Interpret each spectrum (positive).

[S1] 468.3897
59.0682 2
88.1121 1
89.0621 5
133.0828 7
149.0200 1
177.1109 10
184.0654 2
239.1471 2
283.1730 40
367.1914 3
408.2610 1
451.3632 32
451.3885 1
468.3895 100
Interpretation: Ion formula probably C24H54NO7+. A better scan would help confirm this. Retention 1.6 min.

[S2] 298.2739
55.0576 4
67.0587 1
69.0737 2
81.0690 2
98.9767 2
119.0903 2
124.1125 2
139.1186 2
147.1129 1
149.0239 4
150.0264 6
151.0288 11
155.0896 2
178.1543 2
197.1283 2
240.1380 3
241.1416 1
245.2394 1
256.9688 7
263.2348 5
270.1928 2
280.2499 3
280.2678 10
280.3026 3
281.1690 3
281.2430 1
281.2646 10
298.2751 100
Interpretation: Composition C18H36NO2+; not identified further. Retention 1.9 min.

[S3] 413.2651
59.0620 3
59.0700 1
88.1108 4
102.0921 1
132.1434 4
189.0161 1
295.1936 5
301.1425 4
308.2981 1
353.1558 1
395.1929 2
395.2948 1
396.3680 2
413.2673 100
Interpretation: Ion formula probably C24H38NaO4+. A better scan would help confirm this. Retention 2.3 min.

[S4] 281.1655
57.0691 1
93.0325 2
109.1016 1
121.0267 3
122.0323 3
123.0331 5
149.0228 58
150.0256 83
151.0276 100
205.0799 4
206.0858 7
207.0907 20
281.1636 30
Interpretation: Ion formula probably C16H23O4+. The selected precursor is its M+2 isotope peak. Retention 2.5 min.

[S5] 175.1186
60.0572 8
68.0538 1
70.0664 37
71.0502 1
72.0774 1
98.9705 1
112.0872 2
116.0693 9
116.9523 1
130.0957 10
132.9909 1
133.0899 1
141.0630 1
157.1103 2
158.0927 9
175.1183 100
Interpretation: Composition C6H15N4O2+; not identified further. A better scan would help confirm this. Retention 2.7 min.

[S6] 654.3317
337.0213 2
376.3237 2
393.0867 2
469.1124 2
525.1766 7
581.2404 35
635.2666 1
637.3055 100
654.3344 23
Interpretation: Tentatively CC(C)(C)c1ccc(OP2(=O)OCC3(CO2)COP(=O)(Oc2ccc(C(C)(C)C)cc2C(C)(C)C)OC3)c(C(C)(C)C)c1 (C33H50O8P2, [M+NH4]+). (p = 0.63). Retention 2.7 min.
Fragment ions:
  654.3344 = C33H54NO8P2+ (precursor)
  637.3055 = C33H51O8P2+ loss of NH3
  581.2404 = C29H43O8P2+ loss of C4H11N
  525.1766 = C25H35O8P2+ loss of C8H19N
Structure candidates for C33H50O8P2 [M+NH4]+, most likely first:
  63% CC(C)(C)c1ccc(OP2(=O)OCC3(CO2)COP(=O)(Oc2ccc(C(C)(C)C)cc2C(C)(C)C)OC3)c(C(C)(C)C)c1
  37% none of these

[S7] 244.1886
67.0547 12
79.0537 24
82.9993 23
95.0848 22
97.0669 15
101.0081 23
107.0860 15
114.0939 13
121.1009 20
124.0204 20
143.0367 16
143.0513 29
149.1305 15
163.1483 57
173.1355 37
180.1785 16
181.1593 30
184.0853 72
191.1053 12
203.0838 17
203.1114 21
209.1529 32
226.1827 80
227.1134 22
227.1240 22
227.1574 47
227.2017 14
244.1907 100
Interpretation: Low-mass fragments fit 95.0848 C7H11+. Retention 3.0 min.

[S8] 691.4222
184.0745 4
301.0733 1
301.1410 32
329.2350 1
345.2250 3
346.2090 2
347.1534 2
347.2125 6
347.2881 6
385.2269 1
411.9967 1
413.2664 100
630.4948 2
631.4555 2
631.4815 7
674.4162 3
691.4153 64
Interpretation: Ion formula probably C40H60NaO8+. (p = 0.65). Retention 3.2 min.
Fragment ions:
  691.4153 = C40H60NaO8+ (precursor)
  301.1410 = C16H22NaO4+

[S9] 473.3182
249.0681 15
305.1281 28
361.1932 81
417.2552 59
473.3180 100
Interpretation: Ion formula probably C29H46O3P+. (p = 0.72). Retention 4.7 min.
Fragment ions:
  473.3180 = C29H46O3P+ (precursor)
  417.2552 = C25H38O3P+ loss of C4H8
  361.1932 = C21H30O3P+ loss of C8H16
  305.1281 = C17H22O3P+ loss of C12H24
Structure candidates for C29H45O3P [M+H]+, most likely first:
  30% CC(C)(C)c1ccc(OP(C)(=O)Oc2ccc(C(C)(C)C)cc2C(C)(C)C)c(C(C)(C)C)c1
  11% bis(2,4-ditert-butylphenyl) methyl phosphite, COP(Oc1ccc(C(C)(C)C)cc1C(C)(C)C)Oc1ccc(C(C)(C)C)cc1C(C)(C)C
  4% Cc1cc(C(C)(C)C)c(OP(O)Oc2ccc(C(C)(C)C)cc2C(C)(C)C)c(C(C)(C)C)c1
  3% Cc1cc(C(C)(C)C)cc(C(C)(C)C)c1OP(O)Oc1ccc(C(C)(C)C)cc1C(C)(C)C
  52% none of these

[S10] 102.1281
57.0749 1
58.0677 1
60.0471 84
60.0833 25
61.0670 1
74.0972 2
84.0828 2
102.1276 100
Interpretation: Ion formula probably C6H16N+. Retention 4.9 min.

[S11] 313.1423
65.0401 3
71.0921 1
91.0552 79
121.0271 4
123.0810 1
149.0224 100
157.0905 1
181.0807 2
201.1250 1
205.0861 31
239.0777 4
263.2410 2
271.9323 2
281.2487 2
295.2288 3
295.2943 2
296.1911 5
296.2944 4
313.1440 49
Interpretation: [M+H]+ of C19H20O4; probably Benzyl butyl phthalate, CCCCOC(=O)c1ccccc1C(=O)OCc1ccccc1 or a near isomer. Likely class: Benzene and substituted derivatives. A better scan would help confirm this. (p = 0.79). Retention 5.1 min.
Fragment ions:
  313.1440 = C19H21O4+ (precursor)
  205.0861 = C12H13O3+ loss of C7H8O
  149.0224 = C8H5O3+ loss of C11H16O
Structure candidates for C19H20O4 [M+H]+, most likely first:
  79% Benzyl butyl phthalate, CCCCOC(=O)c1ccccc1C(=O)OCc1ccccc1
  21% none of these

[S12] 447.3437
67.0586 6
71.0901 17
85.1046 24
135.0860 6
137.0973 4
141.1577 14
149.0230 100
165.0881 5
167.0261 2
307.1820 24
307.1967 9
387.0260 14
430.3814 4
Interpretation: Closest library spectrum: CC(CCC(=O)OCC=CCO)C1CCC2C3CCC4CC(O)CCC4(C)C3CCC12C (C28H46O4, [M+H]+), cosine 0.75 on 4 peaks; too weak to name it. Retention 5.2 min.

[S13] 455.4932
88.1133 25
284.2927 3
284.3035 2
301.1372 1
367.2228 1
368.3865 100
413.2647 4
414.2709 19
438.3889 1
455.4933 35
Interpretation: Ranked ion formulas (unconfirmed): C29H63N2O+ (score 0.37, explains 36%). Retention 5.3 min.

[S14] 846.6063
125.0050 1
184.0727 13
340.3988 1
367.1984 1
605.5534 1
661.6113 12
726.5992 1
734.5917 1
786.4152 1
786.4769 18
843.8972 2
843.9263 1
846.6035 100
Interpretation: Ion formula probably C49H85NO8P+. (p = 0.71). Retention 6.6 min.
Fragment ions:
  846.6035 = C49H85NO8P+ (precursor)
  661.6113 = C43H81O4+ loss of C6H4NO4P
  184.0727 = C5H15NO4P+

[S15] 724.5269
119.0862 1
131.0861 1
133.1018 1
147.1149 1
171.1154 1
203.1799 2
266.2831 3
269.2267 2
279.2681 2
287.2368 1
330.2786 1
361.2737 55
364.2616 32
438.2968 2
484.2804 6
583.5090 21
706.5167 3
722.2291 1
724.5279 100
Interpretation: Tentatively the lipid PE O-36:5 (C41H74NO7P, [M+H]+). (p = 0.59). Retention 6.7 min.
Fragment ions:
  724.5279 = C41H75NO7P+ (precursor)
  706.5167 = C41H73NO6P+ loss of H2O
  583.5090 = C39H67O3+ loss of C2H8NO4P
  484.2804 = C25H43NO6P+
  361.2737 = C23H37O3+
  279.2681 = C19H35O+
  266.2831 = C18H36N+
  203.1799 = C15H23+

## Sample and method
Sample origin: Mus musculus
Treatment: high-fat diet, diet reversed to control
Strain: C57BL/6
Material: sciatic nerve
Time: 24 weeks of age
Project: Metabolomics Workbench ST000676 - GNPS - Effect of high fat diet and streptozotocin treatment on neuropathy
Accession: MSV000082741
